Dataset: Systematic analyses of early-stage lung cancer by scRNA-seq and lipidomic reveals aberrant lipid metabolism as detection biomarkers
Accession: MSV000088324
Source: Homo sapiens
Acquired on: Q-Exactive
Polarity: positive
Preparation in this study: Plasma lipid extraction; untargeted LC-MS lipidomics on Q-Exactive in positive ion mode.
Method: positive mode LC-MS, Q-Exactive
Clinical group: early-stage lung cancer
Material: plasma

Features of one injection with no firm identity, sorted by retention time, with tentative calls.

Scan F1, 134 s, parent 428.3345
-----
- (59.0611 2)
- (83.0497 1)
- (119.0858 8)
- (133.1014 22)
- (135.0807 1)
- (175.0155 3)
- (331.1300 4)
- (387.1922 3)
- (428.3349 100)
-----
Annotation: Tentative composition C22H47NNaO5+. This ion alone may not settle the call.
Peak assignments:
428.3349 precursor
135.0807 C9H11O+
133.1014 C10H13+
119.0858 C9H11+
83.0497 C5H7O+

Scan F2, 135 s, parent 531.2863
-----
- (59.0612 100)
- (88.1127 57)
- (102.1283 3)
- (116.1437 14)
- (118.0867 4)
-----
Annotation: By mass alone: 116.1437 C7H18N+, 88.1127 C5H14N+, 59.0612 C2H7N2+. No formula scored well. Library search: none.

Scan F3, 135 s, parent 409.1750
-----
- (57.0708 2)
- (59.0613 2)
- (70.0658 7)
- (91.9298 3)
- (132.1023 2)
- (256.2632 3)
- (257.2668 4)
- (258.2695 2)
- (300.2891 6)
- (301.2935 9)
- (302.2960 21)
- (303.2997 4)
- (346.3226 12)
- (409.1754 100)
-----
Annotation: By mass alone: 70.0658 C4H8N+, 59.0613 C2H7N2+, 57.0708 C4H9+. Commonly read as 70.0658 (proline immonium), though other structures fit. No formula scored well. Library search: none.

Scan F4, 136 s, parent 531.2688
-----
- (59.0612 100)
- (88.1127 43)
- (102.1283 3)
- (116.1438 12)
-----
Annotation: By mass alone: 116.1438 C7H18N+, 88.1127 C5H14N+, 59.0612 C2H7N2+. No formula scored well. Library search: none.

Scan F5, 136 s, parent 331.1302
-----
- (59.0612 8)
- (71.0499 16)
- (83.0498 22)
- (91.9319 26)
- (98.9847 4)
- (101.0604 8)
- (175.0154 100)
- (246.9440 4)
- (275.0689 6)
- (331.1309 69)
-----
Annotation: By mass alone: 59.0612 C2H7N2+. Formula candidates: C15H24O6P+ (score 0.40, explains 69%). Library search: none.

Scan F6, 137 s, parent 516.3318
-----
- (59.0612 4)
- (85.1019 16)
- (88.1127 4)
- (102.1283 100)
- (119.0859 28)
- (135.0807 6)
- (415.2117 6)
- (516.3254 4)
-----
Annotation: Formula candidates: C30H46NO6+ (score 0.62, explains 87%). If C30H46NO6+: peaks explained: 415.2117 C24H31O6+, 135.0807 C9H11O+, 119.0859 C9H11+, 102.1283 C6H16N+, 88.1127 C5H14N+, 85.1019 C6H13+. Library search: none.

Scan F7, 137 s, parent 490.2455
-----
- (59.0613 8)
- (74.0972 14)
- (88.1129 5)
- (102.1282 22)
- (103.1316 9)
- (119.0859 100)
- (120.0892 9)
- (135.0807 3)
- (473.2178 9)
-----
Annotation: By mass alone: 119.0859 C9H11+, 102.1282 C6H16N+, 74.0972 C4H12N+, 59.0613 C2H7N2+. Formula candidates: C27H32N5O4+ (score 0.13, explains 90%). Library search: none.

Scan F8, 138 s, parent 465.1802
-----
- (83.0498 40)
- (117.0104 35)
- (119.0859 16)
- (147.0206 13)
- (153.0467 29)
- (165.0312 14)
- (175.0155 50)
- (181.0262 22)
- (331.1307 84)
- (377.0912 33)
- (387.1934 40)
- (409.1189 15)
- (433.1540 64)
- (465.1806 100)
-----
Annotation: Likely calcium adduct ion: CaC14H37N2O10S+.

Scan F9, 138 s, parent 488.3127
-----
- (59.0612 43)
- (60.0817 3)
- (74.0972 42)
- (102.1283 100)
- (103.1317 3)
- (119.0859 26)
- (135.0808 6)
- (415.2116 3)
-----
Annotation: By mass alone: 119.0859 C9H11+, 102.1283 C6H16N+, 74.0972 C4H12N+, 59.0612 C2H7N2+. Formula candidates: C27H42N3O5+ (score 0.11, explains 93%). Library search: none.

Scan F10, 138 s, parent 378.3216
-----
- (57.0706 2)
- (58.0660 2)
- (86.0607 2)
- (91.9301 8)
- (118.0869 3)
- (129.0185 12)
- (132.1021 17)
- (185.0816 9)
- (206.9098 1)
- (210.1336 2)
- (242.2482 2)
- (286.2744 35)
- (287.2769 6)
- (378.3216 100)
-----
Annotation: Likely formula C20H44NO5 ([M]+, ion C20H44NO5+).
Peak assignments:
378.3216 precursor
286.2744 C17H36NO2+ loss of C3H8O3
242.2482 C15H32NO+
210.1336 C8H20NO5+
132.1021 C6H14NO2+
118.0869 C5H12NO2+
86.0607 C4H8NO+
58.0660 C3H8N+
57.0706 C4H9+
Possible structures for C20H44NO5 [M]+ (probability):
CCCCCCCCCCCC[N+](CCO)(CC(O)CO)CC(O)CO (in silico) 0.19
other 0.81

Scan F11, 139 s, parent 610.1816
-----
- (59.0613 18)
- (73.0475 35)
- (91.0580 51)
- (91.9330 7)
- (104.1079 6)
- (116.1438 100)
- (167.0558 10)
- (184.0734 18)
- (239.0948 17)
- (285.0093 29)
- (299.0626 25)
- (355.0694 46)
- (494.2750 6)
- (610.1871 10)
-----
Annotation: Reads as siloxane background ion. This scan alone may not settle the call.

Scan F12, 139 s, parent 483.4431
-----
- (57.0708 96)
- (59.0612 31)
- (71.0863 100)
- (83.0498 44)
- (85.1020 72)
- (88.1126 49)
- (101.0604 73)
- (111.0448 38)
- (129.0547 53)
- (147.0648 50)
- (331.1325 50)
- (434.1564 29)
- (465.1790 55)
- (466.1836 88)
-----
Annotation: Tentative composition C30H59O4+.
Peak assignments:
147.0648 C6H11O4+
129.0547 C6H9O3+
111.0448 C6H7O2+
101.0604 C5H9O2+
85.1020 C6H13+
83.0498 C5H7O+
71.0863 C5H11+
57.0708 C4H9+
Possible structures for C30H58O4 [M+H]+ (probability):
bis(10-methylundecyl) hexanedioate, CC(C)CCCCCCCCCOC(=O)CCCCC(=O)OCCCCCCCCCC(C)C 0.15
didodecyl hexanedioate, CCCCCCCCCCCCOC(=O)CCCCC(=O)OCCCCCCCCCCCC 0.05
bis(2-butyloctyl) hexanedioate, CCCCCCC(CCCC)COC(=O)CCCCC(=O)OCC(CCCC)CCCCCC 0.05
other 0.75

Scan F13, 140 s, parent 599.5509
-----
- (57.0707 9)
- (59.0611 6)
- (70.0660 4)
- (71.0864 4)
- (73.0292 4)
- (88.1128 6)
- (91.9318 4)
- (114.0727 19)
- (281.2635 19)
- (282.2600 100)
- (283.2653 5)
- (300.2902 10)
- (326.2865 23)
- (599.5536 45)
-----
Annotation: By mass alone: 88.1128 C5H14N+, 59.0611 C2H7N2+, 57.0707 C4H9+. No formula scored well. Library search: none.

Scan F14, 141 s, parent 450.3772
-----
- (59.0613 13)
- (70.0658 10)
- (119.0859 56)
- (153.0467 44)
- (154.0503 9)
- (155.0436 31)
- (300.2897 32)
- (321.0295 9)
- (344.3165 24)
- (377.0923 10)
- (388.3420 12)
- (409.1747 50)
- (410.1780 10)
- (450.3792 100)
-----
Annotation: Likely formula C24H51NO6 ([M+H]+, ion C24H52NO6+).
Peak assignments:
450.3792 precursor
388.3420 C22H46NO4+ loss of C2H6O2
344.3165 C20H42NO3+
300.2897 C18H38NO2+
119.0859 C9H11+
70.0658 C4H8N+
Possible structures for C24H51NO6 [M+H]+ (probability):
CCCCCCCCCCCCN(CCOCCOCCO)CCOCCOCCO 0.21
CCCCCCCCCCCCN(CCOCCO)CCOCCOCCOCCO (in silico) 0.06
other 0.73

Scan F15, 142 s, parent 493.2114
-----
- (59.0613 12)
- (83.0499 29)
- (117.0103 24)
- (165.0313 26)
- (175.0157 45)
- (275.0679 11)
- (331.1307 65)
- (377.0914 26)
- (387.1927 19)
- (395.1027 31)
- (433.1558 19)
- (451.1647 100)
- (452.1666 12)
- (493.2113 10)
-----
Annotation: Tentative composition C22H39O8P2+. This ion alone may not settle the call.
Peak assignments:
493.2113 precursor
451.1647 C19H33O8P2+ loss of C3H6
433.1558 C19H31O7P2+ loss of C3H8O
395.1027 C15H25O8P2+ loss of C7H14
377.0914 C15H23O7P2+
175.0157 C6H8O4P+
165.0313 C5H10O4P+
83.0499 C5H7O+
